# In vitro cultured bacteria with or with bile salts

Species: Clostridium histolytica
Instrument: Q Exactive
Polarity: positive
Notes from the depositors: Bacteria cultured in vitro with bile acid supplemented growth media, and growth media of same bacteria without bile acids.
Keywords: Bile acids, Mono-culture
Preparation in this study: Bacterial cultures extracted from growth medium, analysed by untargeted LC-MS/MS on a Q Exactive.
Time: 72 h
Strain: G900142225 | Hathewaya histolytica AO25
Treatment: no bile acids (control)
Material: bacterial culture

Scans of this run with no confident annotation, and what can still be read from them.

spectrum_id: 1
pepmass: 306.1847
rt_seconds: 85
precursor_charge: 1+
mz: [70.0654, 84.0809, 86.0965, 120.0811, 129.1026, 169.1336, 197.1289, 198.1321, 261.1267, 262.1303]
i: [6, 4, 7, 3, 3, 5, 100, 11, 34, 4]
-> Candidate ion formulas, none certain: C13H28N3O3S+ 0.73. The first would be C13H27N3O3S as [M+H]+. Under C13H28N3O3S+: fragments: 261.1267 C11H21N2O3S+, 197.1289 C10H17N2O2+, 169.1336 C9H17N2O+, 86.0965 C5H12N+, 84.0809 C5H10N+, 70.0654 C4H8N+. Losses from the precursor: C2H7N to 261.1267.

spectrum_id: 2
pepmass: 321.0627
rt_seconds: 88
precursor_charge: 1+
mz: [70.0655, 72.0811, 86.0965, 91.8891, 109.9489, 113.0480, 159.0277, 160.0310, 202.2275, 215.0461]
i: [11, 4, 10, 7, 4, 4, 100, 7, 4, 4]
ann: ["C4H8N+", null, "C5H12N+", null, null, null, "C5H4N4NaO+", null, null, null]
-> Tentatively 5'-Methylthioinosine, CSCC1OC(n2cnc3c(=O)[nH]cnc32)C(O)C1O or a related isomer (C11H14N4O4S, [M+Na]+). Confidence 0.54.
Structure candidates for C11H14N4O4S [M+Na]+, most likely first: 5'-Methylthioinosine, CSCC1OC(n2cnc3c(=O)[nH]cnc32)C(O)C1O (23%); CC1(n2cnc3c(=O)[nH]cnc32)OC(CO)C(O)C1S (6%); other (71%)

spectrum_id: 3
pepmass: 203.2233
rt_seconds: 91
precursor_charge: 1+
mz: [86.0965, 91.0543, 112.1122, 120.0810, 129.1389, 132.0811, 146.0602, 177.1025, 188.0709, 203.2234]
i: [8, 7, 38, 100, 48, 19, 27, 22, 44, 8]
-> [M+H]+ of C10H26N4, probably Spermine, NCCCNCCCCNCCCN. Some main peaks are unassigned, so the spectrum may be mixed.

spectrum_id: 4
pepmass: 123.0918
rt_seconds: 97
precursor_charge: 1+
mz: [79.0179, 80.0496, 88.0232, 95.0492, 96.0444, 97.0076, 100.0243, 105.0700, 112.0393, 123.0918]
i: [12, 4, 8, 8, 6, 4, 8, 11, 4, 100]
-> Tentative composition C7H11N2+. The call may need more than this one scan.

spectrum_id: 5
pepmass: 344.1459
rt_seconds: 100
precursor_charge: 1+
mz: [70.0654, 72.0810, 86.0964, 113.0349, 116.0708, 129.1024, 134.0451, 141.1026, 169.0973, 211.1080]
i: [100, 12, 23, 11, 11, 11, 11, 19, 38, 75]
ann: ["C4H8N+", "C4H10N+", "C5H12N+", "C4H5N2O2+", "C5H10NO2+", "C6H13N2O+", "C4H8NO4+", "C7H13N2O+", "C8H13N2O2+", "C10H15N2O3+"]
-> Likely formula C14H21N3O7 ([M+H]+, ion C14H22N3O7+). Confidence 0.80.

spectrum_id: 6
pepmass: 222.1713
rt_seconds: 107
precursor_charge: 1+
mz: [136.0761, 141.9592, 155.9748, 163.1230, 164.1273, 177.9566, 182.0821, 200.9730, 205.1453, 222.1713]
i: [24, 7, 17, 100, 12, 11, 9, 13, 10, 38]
ann: [null, null, null, "C10H15N2+ loss of CH5N3", null, null, null, null, "C11H17N4+ loss of NH3", "C11H20N5+ precursor"]
-> Likely formula C11H19N5 ([M+H]+, ion C11H20N5+). Confidence 0.84.

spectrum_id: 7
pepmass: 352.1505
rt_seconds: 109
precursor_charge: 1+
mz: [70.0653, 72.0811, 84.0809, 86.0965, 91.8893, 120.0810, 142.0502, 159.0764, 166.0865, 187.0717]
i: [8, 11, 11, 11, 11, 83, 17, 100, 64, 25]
ann: ["C4H8N+", "C4H10N+", "C5H10N+", "C5H12N+", null, "C8H10N+", "C6H8NO3+", "C6H11N2O3+", "C9H12NO2+", "C7H11N2O4+"]
-> Tentatively Asp-Ala-Phe, CC(NC(=O)C(N)CC(=O)O)C(=O)NC(Cc1ccccc1)C(=O)O or a related isomer (C16H21N3O6, [M+H]+). Likely class: Polypeptides. Confidence 0.66.
Structure candidates for C16H21N3O6 [M+H]+, most likely first: Asp-Ala-Phe, CC(NC(=O)C(N)CC(=O)O)C(=O)NC(Cc1ccccc1)C(=O)O (66%); other (34%)

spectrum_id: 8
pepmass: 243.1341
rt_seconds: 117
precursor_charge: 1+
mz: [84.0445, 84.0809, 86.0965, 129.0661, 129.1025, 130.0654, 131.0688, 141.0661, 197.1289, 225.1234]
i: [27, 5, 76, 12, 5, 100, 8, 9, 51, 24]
ann: ["C4H6NO+", "C5H10N+", "C5H12N+", "C5H9N2O2+", "C6H13N2O+", "C9H8N+", null, "C6H9N2O2+", "C10H17N2O2+ loss of CH2O2", "C11H17N2O3+ loss of H2O"]
-> Tentatively CC(C)CC1NC(=O)C(CCC(=O)O)NC1=O or a related isomer (C11H18N2O4, [M+H]+). Confidence 0.50.
Structure candidates for C11H18N2O4 [M+H]+, most likely first: CC(C)CC1NC(=O)C(CCC(=O)O)NC1=O (36%); other (64%)
